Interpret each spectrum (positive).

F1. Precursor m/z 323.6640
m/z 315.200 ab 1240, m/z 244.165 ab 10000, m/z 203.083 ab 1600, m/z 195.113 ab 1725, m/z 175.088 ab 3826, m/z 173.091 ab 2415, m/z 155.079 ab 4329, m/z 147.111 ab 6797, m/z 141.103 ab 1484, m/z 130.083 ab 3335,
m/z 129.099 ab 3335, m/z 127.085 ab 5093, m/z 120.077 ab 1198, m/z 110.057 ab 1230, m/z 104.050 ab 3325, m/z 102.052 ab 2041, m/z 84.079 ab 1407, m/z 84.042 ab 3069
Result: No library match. No formula scored well. By mass alone: 104.050 C7H6N+. Elutes at 0.5 min.

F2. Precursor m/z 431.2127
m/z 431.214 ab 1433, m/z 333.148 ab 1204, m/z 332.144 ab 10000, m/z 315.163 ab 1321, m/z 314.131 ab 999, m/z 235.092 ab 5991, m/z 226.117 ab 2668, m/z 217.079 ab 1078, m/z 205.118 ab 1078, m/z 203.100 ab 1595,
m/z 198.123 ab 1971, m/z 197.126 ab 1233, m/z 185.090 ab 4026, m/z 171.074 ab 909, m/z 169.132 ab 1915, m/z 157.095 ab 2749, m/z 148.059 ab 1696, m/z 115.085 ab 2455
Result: C18H31N4O8+; most likely C18H30N4O8 as [M+H]+. No structure assigned. Elutes at 0.5 min.
Assigned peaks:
- 431.214 precursor
- 332.144 C13H22N3O7+ loss of C5H9NO
- 315.163 C13H23N4O5+ loss of C5H8O3
- 314.131 C13H20N3O6+ loss of C5H11NO2
- 235.092 C8H15N2O6+ loss of C10H16N2O2
- 226.117 C10H16N3O3+
- 205.118 C8H17N2O4+
- 203.100 C8H15N2O4+
- 198.123 C9H16N3O2+
- 185.090 C8H13N2O3+
- 171.074 C7H11N2O3+
- 169.132 C9H17N2O+
- 148.059 C5H10NO4+
- 115.085 C5H11N2O+
Structure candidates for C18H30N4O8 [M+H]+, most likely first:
- 13% CC(C)C(N)C(=O)N1CCCC1C(=O)NC(CO)C(=O)NC(CCC(=O)O)C(=O)O (in silico)
- 87% none of these

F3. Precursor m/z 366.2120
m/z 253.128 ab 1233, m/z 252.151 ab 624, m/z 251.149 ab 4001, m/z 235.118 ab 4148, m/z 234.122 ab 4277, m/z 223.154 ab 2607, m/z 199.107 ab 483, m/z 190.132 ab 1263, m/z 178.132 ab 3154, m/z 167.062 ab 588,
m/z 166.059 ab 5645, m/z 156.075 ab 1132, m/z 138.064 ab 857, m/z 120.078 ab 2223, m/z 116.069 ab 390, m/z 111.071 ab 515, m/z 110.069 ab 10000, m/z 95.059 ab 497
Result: C17H28N5O4+; most likely C17H27N5O4 as [M+H]+. No structure assigned. Elutes at 0.5 min.
Assigned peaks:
- 253.128 C11H17N4O3+ loss of C6H11NO
- 251.149 C12H19N4O2+ loss of C5H9NO2
- 235.118 C11H15N4O2+ loss of C6H13NO2
- 234.122 C12H16N3O2+ loss of C5H12N2O2
- 223.154 C11H19N4O+ loss of C6H9NO3
- 199.107 C9H15N2O3+ loss of C8H13N3O
- 190.132 C11H16N3+ loss of C6H12N2O4
- 178.132 C10H16N3+ loss of C7H12N2O4
- 166.059 C7H8N3O2+
- 156.075 C6H10N3O2+
- 95.059 C5H7N2+
Structure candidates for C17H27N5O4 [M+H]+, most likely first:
- 47% CC(C)CC(N)C(=O)NC(Cc1cnc[nH]1)C(=O)N1CCCC1C(=O)O
- 11% CCC(C)C(N)C(=O)NC(Cc1cnc[nH]1)C(=O)N1CCCC1C(=O)O
- 42% none of these

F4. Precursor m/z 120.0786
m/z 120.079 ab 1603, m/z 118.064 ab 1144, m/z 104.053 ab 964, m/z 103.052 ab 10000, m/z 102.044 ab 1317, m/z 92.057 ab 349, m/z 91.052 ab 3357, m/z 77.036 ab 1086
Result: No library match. Formula candidates: C6H11NNa+ 0.11. Precursor loses NH3 to 103.052. Elutes at 0.5 min.

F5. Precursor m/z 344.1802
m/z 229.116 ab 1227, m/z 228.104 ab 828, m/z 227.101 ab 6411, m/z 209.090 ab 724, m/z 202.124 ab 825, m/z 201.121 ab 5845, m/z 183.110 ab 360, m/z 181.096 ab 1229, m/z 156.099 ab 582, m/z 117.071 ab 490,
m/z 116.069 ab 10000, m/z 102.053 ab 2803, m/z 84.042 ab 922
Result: Composition C15H26N3O6+; not identified further. Class: Carboxylic acids and derivatives. Elutes at 0.6 min.
Assigned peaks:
- 229.116 C10H17N2O4+ loss of C5H9NO2
- 227.101 C10H15N2O4+ loss of C5H11NO2
- 209.090 C10H13N2O3+ loss of C5H13NO3
- 201.121 C9H17N2O3+ loss of C6H9NO3
- 181.096 C9H13N2O2+ loss of C6H13NO4

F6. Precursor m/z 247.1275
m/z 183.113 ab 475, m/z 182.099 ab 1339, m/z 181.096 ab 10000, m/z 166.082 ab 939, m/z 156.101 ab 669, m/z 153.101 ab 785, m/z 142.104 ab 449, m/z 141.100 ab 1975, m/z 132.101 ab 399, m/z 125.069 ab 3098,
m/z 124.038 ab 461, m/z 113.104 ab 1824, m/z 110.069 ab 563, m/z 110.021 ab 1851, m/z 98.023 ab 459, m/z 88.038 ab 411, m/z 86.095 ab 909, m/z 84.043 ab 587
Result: Tentatively aspartylleucine, CC(C)CC(NC(=O)C(N)CC(=O)O)C(=O)O or a related isomer (C10H18N2O5, [M+H]+). Class: Carboxylic acids and derivatives. Elutes at 0.6 min.
Assigned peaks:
- 183.113 C9H15N2O2+ loss of CH2O2 + H2O
- 181.096 C9H13N2O2+ loss of CH6O3
- 156.101 C8H14NO2+ loss of C2H5NO3
- 153.101 C8H13N2O+ loss of C2H6O4
- 124.038 C6H6NO2+ loss of C4H13NO3
- 98.023 C4H4NO2+ loss of C6H15NO3
- 88.038 C3H6NO2+ loss of C7H13NO3
- 86.095 C5H12N+ loss of C5H7NO5
- 84.043 C4H6NO+ loss of C6H13NO4

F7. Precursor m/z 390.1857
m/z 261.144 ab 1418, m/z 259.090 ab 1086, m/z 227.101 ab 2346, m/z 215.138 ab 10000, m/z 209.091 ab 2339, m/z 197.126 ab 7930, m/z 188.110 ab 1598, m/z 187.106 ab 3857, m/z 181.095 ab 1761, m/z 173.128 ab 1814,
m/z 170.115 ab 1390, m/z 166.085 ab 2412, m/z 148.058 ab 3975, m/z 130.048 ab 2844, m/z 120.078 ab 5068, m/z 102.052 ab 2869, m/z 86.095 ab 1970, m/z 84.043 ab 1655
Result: Tentatively Glu-Leu-Glu, CC(C)CC(NC(=O)C(N)CCC(=O)O)C(=O)NC(CCC(=O)O)C(=O)O or a related isomer (C16H27N3O8, [M+H]+). Elutes at 0.6 min.
Assigned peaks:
- 261.144 C11H21N2O5+ loss of C5H7NO3
- 259.090 C10H15N2O6+ loss of C6H13NO2
- 227.101 C10H15N2O4+ loss of C6H13NO4
- 215.138 C10H19N2O3+ loss of C6H9NO5
- 209.091 C10H13N2O3+ loss of C6H15NO5
- 197.126 C10H17N2O2+ loss of C6H11NO6
- 187.106 C8H15N2O3+
- 181.095 C9H13N2O2+
- 173.128 C8H17N2O2+
- 166.085 C9H12NO2+
- 148.058 C5H10NO4+
- 130.048 C5H8NO3+
- 86.095 C5H12N+
- 84.043 C4H6NO+
Structure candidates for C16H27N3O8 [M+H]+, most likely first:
- 14% Glu-Leu-Glu, CC(C)CC(NC(=O)C(N)CCC(=O)O)C(=O)NC(CCC(=O)O)C(=O)O
- 86% none of these

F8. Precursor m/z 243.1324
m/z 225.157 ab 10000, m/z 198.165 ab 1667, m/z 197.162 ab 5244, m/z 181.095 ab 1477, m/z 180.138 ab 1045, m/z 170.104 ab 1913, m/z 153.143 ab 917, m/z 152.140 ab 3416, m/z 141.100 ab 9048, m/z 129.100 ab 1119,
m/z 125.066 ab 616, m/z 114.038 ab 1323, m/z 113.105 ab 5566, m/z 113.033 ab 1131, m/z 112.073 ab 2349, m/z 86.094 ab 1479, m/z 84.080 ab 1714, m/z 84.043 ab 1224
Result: Tentative composition C11H19N2O4+. This scan alone may not settle the call. Elutes at 0.7 min.

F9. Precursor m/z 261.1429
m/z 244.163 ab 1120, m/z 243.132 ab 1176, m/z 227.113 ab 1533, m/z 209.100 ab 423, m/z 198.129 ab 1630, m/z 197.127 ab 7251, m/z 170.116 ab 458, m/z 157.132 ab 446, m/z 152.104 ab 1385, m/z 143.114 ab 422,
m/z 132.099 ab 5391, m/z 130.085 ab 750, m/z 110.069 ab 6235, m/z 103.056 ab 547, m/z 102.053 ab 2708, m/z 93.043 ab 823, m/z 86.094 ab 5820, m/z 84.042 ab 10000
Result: Composition C11H21N2O5+; not identified further. This scan alone may not settle the call. Elutes at 0.7 min.

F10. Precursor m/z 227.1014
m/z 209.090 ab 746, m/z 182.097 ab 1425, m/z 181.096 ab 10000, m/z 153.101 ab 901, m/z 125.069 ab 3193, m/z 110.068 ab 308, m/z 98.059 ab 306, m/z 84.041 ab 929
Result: C10H15N2O4+; most likely C10H14N2O4 as [M+H]+. No structure assigned. Class: Carboxylic acids and derivatives. This scan alone may not settle the call. Elutes at 0.7 min.
Assigned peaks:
- 209.090 C10H13N2O3+ loss of H2O
- 181.096 C9H13N2O2+ loss of CH2O2
- 153.101 C8H13N2O+ loss of C2H2O3
Structure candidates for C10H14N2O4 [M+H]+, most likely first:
- 40% Cyclo(Pro-Glu), O=C(O)CCC1NC(=O)C2CCCN2C1=O
- 60% none of these

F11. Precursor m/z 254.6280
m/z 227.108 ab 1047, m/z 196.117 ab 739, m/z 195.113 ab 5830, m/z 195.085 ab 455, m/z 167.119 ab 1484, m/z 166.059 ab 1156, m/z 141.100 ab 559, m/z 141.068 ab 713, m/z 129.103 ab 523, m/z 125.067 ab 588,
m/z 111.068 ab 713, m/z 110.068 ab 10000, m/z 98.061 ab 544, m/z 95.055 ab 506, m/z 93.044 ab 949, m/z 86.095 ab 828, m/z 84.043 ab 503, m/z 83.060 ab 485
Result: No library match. No formula scored well. Elutes at 0.7 min.

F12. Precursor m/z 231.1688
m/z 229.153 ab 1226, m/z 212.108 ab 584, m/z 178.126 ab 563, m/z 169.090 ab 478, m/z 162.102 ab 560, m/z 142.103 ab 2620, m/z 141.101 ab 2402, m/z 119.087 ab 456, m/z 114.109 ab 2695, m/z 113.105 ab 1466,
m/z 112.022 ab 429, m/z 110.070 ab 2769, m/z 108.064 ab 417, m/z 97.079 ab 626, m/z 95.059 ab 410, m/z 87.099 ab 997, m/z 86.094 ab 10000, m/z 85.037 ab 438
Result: Tentative composition C11H23N2O3+. Some main peaks are unassigned, so the spectrum may be mixed. Elutes at 0.7 min.

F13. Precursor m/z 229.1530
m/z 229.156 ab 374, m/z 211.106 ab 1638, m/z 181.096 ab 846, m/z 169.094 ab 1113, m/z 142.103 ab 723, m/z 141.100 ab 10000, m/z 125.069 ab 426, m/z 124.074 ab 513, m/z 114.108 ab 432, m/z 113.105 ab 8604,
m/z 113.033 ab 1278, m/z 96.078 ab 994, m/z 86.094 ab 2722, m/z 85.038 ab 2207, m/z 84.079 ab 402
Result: Tentative composition C11H21N2O3+. This scan alone may not settle the call. Elutes at 0.8 min.

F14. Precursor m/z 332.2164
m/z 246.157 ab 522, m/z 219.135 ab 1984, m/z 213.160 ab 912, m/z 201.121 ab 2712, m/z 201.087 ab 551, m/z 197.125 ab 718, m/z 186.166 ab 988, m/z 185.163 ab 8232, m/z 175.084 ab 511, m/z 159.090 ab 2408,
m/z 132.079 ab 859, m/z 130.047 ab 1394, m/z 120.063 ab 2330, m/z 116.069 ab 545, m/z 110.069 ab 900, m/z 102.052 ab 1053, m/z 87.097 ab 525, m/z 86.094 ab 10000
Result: C15H30N3O5+; most likely C15H29N3O5 as [M+H]+. No structure assigned. Elutes at 0.8 min.
Assigned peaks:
- 246.157 C14H20N3O+ loss of CH10O4
- 219.135 C9H19N2O4+ loss of C6H11NO
- 213.160 C11H21N2O2+ loss of C4H9NO3
- 201.121 C9H17N2O3+ loss of C6H13NO2
- 201.087 C8H13N2O4+ loss of C7H17NO
- 185.163 C10H21N2O+ loss of C5H9NO4
- 159.090 C10H11N2+ loss of C5H19NO5
- 132.079 C9H10N+
- 116.069 C5H10NO2+
- 110.069 C5H8N3+
Structure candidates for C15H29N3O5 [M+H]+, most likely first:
- 9% Leu-Val-Thr, CC(C)CC(N)C(=O)NC(C(=O)NC(C(=O)O)C(C)O)C(C)C
- 5% Val-Leu-Thr, CC(C)CC(NC(=O)C(N)C(C)C)C(=O)NC(C(=O)O)C(C)O
- 4% Ile-Val-Thr, CCC(C)C(N)C(=O)NC(C(=O)NC(C(=O)O)C(C)O)C(C)C
- 82% none of these

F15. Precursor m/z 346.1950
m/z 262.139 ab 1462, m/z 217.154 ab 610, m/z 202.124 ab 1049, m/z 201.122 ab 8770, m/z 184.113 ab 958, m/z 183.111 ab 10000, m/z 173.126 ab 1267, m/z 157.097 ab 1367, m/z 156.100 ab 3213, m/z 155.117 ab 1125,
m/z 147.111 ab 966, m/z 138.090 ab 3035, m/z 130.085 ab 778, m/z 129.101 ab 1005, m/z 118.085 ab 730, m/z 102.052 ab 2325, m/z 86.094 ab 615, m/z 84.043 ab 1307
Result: C15H28N3O6+; most likely C15H27N3O6 as [M+H]+. No structure assigned. Elutes at 0.9 min.
Assigned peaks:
- 262.139 C10H20N3O5+ loss of C5H8O
- 217.154 C10H21N2O3+ loss of C5H7NO3
- 201.122 C9H17N2O3+ loss of C6H11NO3
- 183.111 C9H15N2O2+ loss of C6H13NO4
- 157.097 C7H13N2O2+ loss of C8H15NO4
- 156.100 C8H14NO2+ loss of C7H14N2O4
- 155.117 C8H15N2O+ loss of C7H13NO5
- 147.111 C6H15N2O2+ loss of C9H13NO4
- 138.090 C8H12NO+
- 130.085 C6H12NO2+
- 129.101 C6H13N2O+
- 118.085 C5H12NO2+
- 84.043 C4H6NO+
Structure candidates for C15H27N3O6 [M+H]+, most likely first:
- 47% Glu-Val-Val, CC(C)C(NC(=O)C(NC(=O)C(N)CCC(=O)O)C(C)C)C(=O)O
- 53% none of these

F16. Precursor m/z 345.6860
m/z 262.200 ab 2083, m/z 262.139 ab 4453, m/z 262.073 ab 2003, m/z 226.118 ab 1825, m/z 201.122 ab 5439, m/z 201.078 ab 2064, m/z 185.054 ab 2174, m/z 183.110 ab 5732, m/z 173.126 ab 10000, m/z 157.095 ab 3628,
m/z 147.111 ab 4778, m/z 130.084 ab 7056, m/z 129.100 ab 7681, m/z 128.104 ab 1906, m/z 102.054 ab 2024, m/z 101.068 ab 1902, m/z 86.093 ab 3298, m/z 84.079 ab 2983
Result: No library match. No formula scored well. By mass alone: 102.054 C4H8NO2+, 84.079 C5H10N+. Elutes at 0.9 min.

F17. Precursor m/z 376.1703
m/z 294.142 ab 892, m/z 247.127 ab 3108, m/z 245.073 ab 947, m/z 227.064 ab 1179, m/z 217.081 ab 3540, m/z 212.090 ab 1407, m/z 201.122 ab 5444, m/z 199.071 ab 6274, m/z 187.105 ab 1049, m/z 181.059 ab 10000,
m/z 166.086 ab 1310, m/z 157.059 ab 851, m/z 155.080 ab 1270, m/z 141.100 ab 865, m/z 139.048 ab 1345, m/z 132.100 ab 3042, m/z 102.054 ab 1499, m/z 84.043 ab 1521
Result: Tentatively Glu-Asp-Leu, CC(C)CC(NC(=O)C(CC(=O)O)NC(=O)C(N)CCC(=O)O)C(=O)O or a related isomer (C15H25N3O8, [M+H]+). Class: Polypeptides. Elutes at 0.9 min.
Assigned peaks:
- 294.142 C14H20N3O4+ loss of CH6O4
- 247.127 C10H19N2O5+ loss of C5H7NO3
- 245.073 C9H13N2O6+ loss of C6H13NO2
- 227.064 C9H11N2O5+ loss of C6H15NO3
- 217.081 C8H13N2O5+ loss of C7H13NO3
- 212.090 C10H14NO4+ loss of C5H12N2O4
- 201.122 C9H17N2O3+ loss of C6H9NO5
- 199.071 C8H11N2O4+ loss of C7H15NO4
- 187.105 C8H15N2O3+ loss of C7H11NO5
- 181.059 C8H9N2O3+ loss of C7H17NO5
- 166.086 C9H12NO2+
- 157.059 C6H9N2O3+
- 155.080 C7H11N2O2+
- 141.100 C7H13N2O+
- 132.100 C6H14NO2+
- 102.054 C4H8NO2+
- 84.043 C4H6NO+
Structure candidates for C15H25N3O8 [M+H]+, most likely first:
- 18% Glu-Asp-Leu, CC(C)CC(NC(=O)C(CC(=O)O)NC(=O)C(N)CCC(=O)O)C(=O)O
- 8% Glu-Asp-Ile, CCC(C)C(NC(=O)C(CC(=O)O)NC(=O)C(N)CCC(=O)O)C(=O)O
- 74% none of these

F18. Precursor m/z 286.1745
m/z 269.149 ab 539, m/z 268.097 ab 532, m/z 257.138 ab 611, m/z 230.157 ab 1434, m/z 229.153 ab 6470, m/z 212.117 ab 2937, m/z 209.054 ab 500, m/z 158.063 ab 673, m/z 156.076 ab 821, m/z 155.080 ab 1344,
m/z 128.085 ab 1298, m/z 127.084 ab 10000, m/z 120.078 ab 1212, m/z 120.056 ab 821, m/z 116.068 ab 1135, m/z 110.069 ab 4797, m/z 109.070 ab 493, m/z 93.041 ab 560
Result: C13H24N3O4+; most likely C13H23N3O4 as [M+H]+. No structure assigned. Elutes at 0.9 min.

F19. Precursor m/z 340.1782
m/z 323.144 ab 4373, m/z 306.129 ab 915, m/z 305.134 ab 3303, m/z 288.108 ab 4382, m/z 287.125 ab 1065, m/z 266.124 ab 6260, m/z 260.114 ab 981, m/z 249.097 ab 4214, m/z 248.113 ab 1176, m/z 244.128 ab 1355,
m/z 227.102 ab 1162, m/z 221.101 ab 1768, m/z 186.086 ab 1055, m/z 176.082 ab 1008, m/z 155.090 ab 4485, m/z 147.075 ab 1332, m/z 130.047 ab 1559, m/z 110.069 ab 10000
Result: Likely metal adduct ion. Elutes at 0.9 min.

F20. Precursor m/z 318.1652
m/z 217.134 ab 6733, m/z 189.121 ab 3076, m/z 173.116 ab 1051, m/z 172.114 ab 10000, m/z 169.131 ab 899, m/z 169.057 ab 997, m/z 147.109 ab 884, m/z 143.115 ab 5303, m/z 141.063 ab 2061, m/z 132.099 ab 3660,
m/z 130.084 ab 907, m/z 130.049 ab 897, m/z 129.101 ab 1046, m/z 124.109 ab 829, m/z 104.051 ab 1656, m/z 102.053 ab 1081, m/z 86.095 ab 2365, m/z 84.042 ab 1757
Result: Composition C13H24N3O6+; not identified further. This scan alone may not settle the call. Some main peaks are unassigned, so the spectrum may be mixed. Elutes at 1.0 min.

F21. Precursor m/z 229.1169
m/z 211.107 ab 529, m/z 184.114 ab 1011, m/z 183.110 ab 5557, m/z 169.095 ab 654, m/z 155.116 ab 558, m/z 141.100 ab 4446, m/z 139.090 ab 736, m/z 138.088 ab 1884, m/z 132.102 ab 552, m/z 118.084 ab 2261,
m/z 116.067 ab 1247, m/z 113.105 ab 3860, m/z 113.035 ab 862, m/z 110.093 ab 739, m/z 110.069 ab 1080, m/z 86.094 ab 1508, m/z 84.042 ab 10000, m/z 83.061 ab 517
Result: Composition C10H17N2O4+; not identified further. This scan alone may not settle the call. Elutes at 1.0 min.

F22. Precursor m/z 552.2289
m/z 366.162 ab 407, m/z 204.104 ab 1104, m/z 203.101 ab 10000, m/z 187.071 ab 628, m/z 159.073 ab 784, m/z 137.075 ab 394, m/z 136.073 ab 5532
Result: Tentatively CC(NC(=O)C(N)CC(=O)O)C(=O)NC(Cc1ccc(O)cc1)C(=O)N1CCCC1C(=O)NC(CO)C(=O)O or a related isomer (C24H33N5O10, [M+H]+). Class: Polypeptides. Elutes at 1.1 min.
Assigned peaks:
- 203.101 C8H15N2O4+
- 187.071 C7H11N2O4+
Structure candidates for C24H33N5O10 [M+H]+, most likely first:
- 55% CC(NC(=O)C(N)CC(=O)O)C(=O)NC(Cc1ccc(O)cc1)C(=O)N1CCCC1C(=O)NC(CO)C(=O)O
- 45% none of these

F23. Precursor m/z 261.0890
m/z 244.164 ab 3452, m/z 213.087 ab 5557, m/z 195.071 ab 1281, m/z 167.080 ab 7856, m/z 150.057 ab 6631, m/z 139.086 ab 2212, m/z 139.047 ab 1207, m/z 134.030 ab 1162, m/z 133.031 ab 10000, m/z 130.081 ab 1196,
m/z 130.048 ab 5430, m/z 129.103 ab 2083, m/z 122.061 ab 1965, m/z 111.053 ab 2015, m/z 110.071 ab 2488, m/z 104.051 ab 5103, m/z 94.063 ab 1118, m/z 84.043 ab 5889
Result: C10H17N2O4S+; most likely C10H16N2O4S as [M+H]+. No structure assigned. Class: Carboxylic acids and derivatives. Elutes at 1.1 min.
Assigned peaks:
- 213.087 C9H13N2O4+ loss of CH4S
- 167.080 C8H11N2O2+ loss of C2H6O2S
- 150.057 C5H12NO2S+ loss of C5H5NO2
- 139.086 C7H11N2O+ loss of C3H6O3S
- 133.031 C5H9O2S+ loss of C5H8N2O2
- 130.048 C5H8NO3+ loss of C5H9NOS
- 122.061 C7H8NO+ loss of C3H9NO3S
- 84.043 C4H6NO+ loss of C6H11NO3S
Structure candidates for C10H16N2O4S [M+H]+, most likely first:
- 36% PyroGlu-Met, CSCCC(NC(=O)C1CCC(=O)N1)C(=O)O
- 64% none of these

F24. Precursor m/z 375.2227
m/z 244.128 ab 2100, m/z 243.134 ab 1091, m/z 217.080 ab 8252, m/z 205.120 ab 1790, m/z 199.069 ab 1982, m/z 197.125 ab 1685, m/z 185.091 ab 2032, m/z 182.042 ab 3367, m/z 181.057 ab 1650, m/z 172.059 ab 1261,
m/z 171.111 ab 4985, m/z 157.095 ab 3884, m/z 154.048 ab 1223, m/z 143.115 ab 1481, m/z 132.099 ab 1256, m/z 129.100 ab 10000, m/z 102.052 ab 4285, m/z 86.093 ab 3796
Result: C16H31N4O6+; most likely C16H30N4O6 as [M+H]+. No structure assigned. Elutes at 1.1 min.
Assigned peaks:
- 244.128 C10H18N3O4+ loss of C6H13NO2
- 243.134 C11H19N2O4+ loss of C5H12N2O2
- 217.080 C8H13N2O5+ loss of C8H18N2O
- 199.069 C8H11N2O4+ loss of C8H20N2O2
- 197.125 C5H17N4O4+ loss of C11H14O2
- 185.091 C8H13N2O3+ loss of C8H18N2O3
- 172.059 C7H10NO4+
- 171.111 C8H15N2O2+
- 154.048 C7H8NO3+

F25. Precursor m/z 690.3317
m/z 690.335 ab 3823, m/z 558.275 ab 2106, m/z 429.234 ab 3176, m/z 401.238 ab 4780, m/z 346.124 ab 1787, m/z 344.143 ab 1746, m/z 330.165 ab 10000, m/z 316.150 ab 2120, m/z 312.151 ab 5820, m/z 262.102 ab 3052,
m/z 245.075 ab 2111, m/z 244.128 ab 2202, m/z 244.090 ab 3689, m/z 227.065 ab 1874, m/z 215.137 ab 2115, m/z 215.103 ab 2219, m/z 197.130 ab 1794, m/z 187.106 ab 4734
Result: C28H48N7O13+; most likely C28H47N7O13 as [M+H]+. No structure assigned. Elutes at 1.1 min.
Assigned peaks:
- 690.335 precursor
- 558.275 C24H40N5O10+ loss of C4H8N2O3
- 215.137 C10H19N2O3+
- 197.130 C15H17+
- 187.106 C8H15N2O3+

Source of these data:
Organism: Staphylococcus aureus
Acquired on: impact
Study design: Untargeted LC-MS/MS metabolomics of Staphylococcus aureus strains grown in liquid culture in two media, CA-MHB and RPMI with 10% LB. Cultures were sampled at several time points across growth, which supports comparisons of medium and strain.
Run details: medium: CA-MHB; time: 2.0 h; method: positive polarity, MS2; strain: LAC
Dataset: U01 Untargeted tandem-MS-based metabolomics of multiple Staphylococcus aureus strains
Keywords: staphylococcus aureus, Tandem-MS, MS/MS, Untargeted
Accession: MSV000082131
